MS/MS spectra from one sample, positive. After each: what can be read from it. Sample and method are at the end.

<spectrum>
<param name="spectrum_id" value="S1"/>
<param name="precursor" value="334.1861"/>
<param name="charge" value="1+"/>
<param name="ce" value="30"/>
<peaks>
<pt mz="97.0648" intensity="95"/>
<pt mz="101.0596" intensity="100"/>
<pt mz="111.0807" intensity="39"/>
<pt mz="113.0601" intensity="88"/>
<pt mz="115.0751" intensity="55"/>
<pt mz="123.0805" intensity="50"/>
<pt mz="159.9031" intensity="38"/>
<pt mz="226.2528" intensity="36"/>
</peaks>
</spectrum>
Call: Likely formula C15H24O7 ([M+NH4]+, ion C15H28NO7+). (p = 0.77). RT 10.4 min.
Peaks:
123.0805 C8H11O+
115.0751 C6H11O2+
113.0601 C6H9O2+
111.0807 C7H11O+
101.0596 C5H9O2+
97.0648 C6H9O+

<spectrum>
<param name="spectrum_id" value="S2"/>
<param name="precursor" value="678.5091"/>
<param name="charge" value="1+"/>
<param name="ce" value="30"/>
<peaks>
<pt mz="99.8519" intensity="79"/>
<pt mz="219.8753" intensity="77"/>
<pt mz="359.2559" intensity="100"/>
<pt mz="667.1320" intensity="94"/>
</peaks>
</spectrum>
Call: The ion is C43H68NO5+. A better scan would help confirm this. Much of the strong signal is not assigned to this ion. RT 10.4 min.

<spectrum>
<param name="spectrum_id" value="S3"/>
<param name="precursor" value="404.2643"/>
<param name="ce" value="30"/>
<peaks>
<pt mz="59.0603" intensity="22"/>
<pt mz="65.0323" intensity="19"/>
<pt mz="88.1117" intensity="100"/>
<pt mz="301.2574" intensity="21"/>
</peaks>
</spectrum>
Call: Ion formula probably C20H38NO7+. This ion alone may not settle the call. (p = 0.76). RT 10.4 min.
Peaks:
88.1117 C5H14N+

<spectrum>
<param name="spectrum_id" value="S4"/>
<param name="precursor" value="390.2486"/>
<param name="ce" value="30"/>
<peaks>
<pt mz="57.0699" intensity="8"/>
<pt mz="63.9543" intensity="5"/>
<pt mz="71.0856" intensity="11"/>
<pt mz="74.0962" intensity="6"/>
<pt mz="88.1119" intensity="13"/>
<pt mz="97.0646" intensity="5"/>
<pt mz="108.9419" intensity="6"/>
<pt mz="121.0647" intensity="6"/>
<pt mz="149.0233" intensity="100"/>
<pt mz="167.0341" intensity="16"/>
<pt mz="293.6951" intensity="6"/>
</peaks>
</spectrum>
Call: Small ions: 121.0647 C8H9O+, 97.0646 C6H9O+, 88.1119 C5H14N+, 74.0962 C4H12N+, 71.0856 C5H11+, 57.0699 C4H9+. No confident formula. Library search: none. RT 10.4 min.

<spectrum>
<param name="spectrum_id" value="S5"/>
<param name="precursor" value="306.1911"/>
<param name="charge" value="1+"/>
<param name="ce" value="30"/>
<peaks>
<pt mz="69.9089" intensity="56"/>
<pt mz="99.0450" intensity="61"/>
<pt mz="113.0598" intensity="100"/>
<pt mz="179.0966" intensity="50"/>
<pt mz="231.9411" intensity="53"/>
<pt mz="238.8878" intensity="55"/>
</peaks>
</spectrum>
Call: Ion formula probably C14H28NO6+. A better scan would help confirm this. Much of the strong signal is not assigned to this ion. RT 10.4 min.

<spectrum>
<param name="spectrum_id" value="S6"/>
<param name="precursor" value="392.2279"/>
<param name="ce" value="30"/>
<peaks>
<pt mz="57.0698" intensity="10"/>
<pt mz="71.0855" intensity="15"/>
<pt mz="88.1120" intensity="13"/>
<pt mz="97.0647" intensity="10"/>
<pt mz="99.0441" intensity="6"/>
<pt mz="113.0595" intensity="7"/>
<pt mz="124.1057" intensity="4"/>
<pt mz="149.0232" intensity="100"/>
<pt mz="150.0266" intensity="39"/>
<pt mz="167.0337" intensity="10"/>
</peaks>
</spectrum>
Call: Ion formula probably C18H34NO8+. This spectrum alone may not be enough to confirm it. (p = 0.73) The spectrum may be mixed. RT 10.4 min.
Peaks:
167.0337 C8H7O4+
149.0232 C8H5O3+
113.0595 C6H9O2+
99.0441 C5H7O2+
97.0647 C6H9O+
71.0855 C5H11+
57.0698 C4H9+

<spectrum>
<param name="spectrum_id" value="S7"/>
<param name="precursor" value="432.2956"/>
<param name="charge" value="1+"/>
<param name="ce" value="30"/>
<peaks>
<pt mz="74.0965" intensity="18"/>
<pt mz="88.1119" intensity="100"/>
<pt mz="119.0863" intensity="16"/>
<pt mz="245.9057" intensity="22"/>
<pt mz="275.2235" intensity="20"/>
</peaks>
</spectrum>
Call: Small ions: 88.1119 C5H14N+, 74.0965 C4H12N+. No confident formula. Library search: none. The spectrum may be mixed. RT 10.4 min.

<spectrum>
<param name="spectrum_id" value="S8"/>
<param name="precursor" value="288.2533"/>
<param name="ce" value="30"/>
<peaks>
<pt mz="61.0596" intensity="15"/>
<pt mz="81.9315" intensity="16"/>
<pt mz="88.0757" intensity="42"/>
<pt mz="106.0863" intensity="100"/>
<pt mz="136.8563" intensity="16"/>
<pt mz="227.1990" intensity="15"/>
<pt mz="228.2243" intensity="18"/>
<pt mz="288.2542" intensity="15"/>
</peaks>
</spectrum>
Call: The ion is C16H34NO3+. A better scan would help confirm this. (p = 0.97). RT 10.4 min.
Peaks:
288.2542 C16H34NO3+ precursor
106.0863 C4H12NO2+ loss of C12H22O
88.0757 C4H10NO+
Ranked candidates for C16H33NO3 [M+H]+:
Lauryl diethanolamide, CCCCCCCCCCCC(=O)N(CCO)CCO 29%
something else 71%

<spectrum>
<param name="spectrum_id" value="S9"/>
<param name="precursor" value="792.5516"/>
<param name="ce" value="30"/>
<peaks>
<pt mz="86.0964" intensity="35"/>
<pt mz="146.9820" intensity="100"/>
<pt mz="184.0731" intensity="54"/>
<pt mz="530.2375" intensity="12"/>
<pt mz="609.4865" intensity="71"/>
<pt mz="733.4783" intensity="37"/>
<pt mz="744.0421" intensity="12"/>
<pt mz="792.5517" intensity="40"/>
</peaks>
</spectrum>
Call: Ion formula probably C43H80NNaO8P+. (p = 0.57). RT 10.4 min.
Peaks:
792.5517 C43H80NNaO8P+ precursor
733.4783 C40H71NaO8P+ loss of C3H9N
609.4865 C40H65O4+ loss of C3H15NNaO4P
146.9820 C2H5NaO4P+
86.0964 C5H12N+

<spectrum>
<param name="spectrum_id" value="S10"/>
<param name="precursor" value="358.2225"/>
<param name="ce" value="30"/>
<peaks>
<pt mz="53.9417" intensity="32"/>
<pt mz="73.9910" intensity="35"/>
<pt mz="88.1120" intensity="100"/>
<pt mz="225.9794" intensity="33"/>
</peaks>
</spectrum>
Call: Ion formula probably C18H32NO6+. This ion alone may not settle the call. (p = 0.82) The spectrum may be mixed. RT 10.4 min.
Peaks:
88.1120 C5H14N+

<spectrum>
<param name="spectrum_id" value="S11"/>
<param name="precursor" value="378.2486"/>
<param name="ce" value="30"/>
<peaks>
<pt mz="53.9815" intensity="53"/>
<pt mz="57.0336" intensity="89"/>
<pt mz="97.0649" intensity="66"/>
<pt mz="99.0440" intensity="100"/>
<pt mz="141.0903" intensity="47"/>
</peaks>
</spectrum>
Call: Ion formula probably C18H36NO7+. (p = 0.56) The spectrum may be mixed. RT 10.4 min.
Peaks:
141.0903 C8H13O2+
99.0440 C5H7O2+
97.0649 C6H9O+
57.0336 C3H5O+

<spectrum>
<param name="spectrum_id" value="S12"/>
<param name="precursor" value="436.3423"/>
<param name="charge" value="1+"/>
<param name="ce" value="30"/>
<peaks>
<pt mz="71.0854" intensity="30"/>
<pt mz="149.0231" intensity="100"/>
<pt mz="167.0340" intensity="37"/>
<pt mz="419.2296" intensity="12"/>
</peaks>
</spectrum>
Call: Likely formula C26H42O4 ([M+NH4]+, ion C26H46NO4+). (p = 0.93). RT 10.4 min.
Peaks:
167.0340 C8H7O4+
149.0231 C8H5O3+
71.0854 C5H11+
Ranked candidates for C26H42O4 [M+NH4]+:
Dinonyl phthalate, CCCCCCCCCOC(=O)c1ccccc1C(=O)OCCCCCCCCC 11%
Octyl decyl phthalate, CCCCCCCCCCOC(=O)c1ccccc1C(=O)OCCCCCCCC 5%
1-O-heptyl 2-O-undecyl benzene-1,2-dicarboxylate, CCCCCCCCCCCOC(=O)c1ccccc1C(=O)OCCCCCCC 4%
bis(2-ethylheptyl) benzene-1,2-dicarboxylate, CCCCCC(CC)COC(=O)c1ccccc1C(=O)OCC(CC)CCCCC 3%
something else 77%

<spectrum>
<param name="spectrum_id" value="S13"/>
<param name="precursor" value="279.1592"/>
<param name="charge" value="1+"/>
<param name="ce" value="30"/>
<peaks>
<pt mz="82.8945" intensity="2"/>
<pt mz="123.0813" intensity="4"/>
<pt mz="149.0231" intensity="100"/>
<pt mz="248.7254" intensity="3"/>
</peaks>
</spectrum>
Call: Likely formula C16H22O4 ([M+H]+, ion C16H23O4+). (p = 0.79). RT 10.4 min.
Peaks:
149.0231 C8H5O3+ loss of C8H18O
Ranked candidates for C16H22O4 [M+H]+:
Dibutyl phthalate, CCCCOC(=O)c1ccccc1C(=O)OCCCC 26%
Diisobutyl phthalate, CC(C)COC(=O)c1ccccc1C(=O)OCC(C)C 5%
Octyl hydrogen phthalate, CCCCCCCCOC(=O)c1ccccc1C(=O)O 5%
something else 64%

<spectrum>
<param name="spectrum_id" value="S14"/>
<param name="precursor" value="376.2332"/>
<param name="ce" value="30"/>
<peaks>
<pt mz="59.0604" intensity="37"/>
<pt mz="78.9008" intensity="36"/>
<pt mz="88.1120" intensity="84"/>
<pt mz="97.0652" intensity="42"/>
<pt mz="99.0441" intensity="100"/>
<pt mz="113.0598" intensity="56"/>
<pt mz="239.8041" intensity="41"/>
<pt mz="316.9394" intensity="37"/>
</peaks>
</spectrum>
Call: Ion formula probably C18H34NO7+. A better scan would help confirm this. (p = 0.87). RT 10.4 min.
Peaks:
113.0598 C6H9O2+
99.0441 C5H7O2+
97.0652 C6H9O+
88.1120 C5H14N+

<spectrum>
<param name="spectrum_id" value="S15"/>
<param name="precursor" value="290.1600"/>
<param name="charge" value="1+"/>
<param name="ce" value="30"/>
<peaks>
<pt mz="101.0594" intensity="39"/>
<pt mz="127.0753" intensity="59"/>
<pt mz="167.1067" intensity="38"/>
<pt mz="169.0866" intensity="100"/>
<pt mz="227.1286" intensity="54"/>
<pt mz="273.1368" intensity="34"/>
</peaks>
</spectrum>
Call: Ion formula probably C13H24NO6+. A better scan would help confirm this. (p = 0.87) The spectrum may be mixed. RT 10.4 min.
Peaks:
169.0866 C9H13O3+ loss of C4H11NO3
167.1067 C10H15O2+ loss of C3H9NO4
127.0753 C7H11O2+ loss of C6H13NO4
101.0594 C5H9O2+ loss of C8H15NO4

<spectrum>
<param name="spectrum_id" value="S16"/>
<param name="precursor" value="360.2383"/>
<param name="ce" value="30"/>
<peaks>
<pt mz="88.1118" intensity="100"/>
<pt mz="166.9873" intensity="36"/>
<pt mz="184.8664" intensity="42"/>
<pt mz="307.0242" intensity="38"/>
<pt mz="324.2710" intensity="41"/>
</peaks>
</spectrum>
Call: Ion formula probably C18H34NO6+. A better scan would help confirm this. Much of the strong signal is not assigned to this ion. The spectrum may be mixed. RT 10.4 min.

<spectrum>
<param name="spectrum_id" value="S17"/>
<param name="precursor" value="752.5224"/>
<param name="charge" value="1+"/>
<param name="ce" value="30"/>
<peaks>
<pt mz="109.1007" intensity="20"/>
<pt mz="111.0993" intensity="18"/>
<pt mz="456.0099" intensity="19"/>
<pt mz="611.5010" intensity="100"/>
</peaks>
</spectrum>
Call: The ion is C42H75NO8P+. RT 10.4 min.

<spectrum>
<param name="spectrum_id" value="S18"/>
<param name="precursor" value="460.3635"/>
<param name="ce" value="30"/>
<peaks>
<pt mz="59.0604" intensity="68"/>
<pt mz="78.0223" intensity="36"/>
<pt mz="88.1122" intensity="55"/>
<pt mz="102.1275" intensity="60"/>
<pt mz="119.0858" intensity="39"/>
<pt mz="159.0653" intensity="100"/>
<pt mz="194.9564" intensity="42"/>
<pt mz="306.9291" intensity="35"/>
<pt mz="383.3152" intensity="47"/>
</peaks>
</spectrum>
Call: Ion formula probably C25H50NO6+. (p = 0.80) The spectrum may be mixed. RT 10.4 min.
Peaks:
383.3152 C23H43O4+ loss of C2H7NO2
159.0653 C7H11O4+
119.0858 C9H11+

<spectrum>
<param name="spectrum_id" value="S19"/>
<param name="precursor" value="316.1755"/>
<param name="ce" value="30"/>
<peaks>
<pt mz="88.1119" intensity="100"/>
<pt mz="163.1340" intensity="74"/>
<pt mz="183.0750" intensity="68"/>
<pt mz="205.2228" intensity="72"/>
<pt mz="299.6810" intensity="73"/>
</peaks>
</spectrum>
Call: The ion is C15H26NO6+. A better scan would help confirm this. The spectrum may be mixed. RT 10.4 min.

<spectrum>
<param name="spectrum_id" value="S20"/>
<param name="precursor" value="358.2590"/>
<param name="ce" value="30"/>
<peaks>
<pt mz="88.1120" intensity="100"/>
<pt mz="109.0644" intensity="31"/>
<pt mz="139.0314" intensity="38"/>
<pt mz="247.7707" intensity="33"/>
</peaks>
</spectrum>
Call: Ion formula probably C19H36NO5+. A better scan would help confirm this. (p = 0.88) The spectrum may be mixed. RT 10.4 min.
Peaks:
109.0644 C7H9O+
88.1120 C5H14N+

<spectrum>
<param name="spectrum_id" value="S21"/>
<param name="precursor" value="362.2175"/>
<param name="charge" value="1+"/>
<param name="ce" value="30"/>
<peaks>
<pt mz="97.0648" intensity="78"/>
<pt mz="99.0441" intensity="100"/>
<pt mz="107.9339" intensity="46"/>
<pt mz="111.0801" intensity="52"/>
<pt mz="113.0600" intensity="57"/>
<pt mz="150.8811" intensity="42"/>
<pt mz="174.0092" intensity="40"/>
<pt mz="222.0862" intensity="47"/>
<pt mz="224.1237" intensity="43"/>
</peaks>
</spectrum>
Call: Ion formula probably C17H32NO7+. A better scan would help confirm this. (p = 0.89). RT 10.5 min.
Peaks:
113.0600 C6H9O2+
111.0801 C7H11O+
99.0441 C5H7O2+
97.0648 C6H9O+

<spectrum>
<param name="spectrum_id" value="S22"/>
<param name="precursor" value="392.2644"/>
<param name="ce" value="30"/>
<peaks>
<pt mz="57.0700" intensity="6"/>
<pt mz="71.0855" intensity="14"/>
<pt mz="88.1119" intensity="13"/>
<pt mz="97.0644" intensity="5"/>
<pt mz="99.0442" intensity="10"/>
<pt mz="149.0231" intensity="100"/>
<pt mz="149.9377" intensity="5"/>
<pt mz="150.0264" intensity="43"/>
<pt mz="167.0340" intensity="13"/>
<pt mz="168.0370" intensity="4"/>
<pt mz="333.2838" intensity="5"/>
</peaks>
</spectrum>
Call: Small ions: 99.0442 C5H7O2+, 97.0644 C6H9O+, 88.1119 C5H14N+, 71.0855 C5H11+, 57.0700 C4H9+. No confident formula. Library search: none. The spectrum may be mixed. RT 10.5 min.

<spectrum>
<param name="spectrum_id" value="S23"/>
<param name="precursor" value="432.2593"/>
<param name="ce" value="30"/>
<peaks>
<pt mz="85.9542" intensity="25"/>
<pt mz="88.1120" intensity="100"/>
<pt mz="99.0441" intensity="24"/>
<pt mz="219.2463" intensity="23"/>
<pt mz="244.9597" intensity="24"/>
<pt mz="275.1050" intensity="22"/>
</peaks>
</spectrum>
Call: Small ions: 99.0441 C5H7O2+, 88.1120 C5H14N+. No confident formula. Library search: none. The spectrum may be mixed. RT 10.5 min.

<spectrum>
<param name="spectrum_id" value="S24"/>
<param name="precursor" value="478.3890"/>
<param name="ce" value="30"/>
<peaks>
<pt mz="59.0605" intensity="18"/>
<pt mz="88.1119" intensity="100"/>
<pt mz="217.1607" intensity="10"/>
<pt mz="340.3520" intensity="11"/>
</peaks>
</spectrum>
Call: Ion formula probably C29H52NO4+. (p = 0.74) The spectrum may be mixed. RT 10.5 min.
Peaks:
88.1119 C5H14N+

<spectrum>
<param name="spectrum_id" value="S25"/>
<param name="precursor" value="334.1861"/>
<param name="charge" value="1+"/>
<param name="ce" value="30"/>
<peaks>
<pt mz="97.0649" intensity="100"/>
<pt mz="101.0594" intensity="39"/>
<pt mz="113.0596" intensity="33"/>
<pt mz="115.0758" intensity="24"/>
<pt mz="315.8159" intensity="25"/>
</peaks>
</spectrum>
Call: Ion formula probably C15H28NO7+. (p = 0.85). RT 10.5 min.
Peaks:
115.0758 C6H11O2+
113.0596 C6H9O2+
101.0594 C5H9O2+
97.0649 C6H9O+

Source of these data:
Source: Caenorhabditis elegans
Mass spectrometer: Thermo Orbitrap ID-X Tribrid
Run details: genotype: osm-8(dr170) mutant; medium: NGM plates with OP50, 51 mM NaCl; method: positive mode lipidomics, C18; material: whole worms (day 1 adults); time: day 1 adult; sample source: C.Elegans tissue
Project: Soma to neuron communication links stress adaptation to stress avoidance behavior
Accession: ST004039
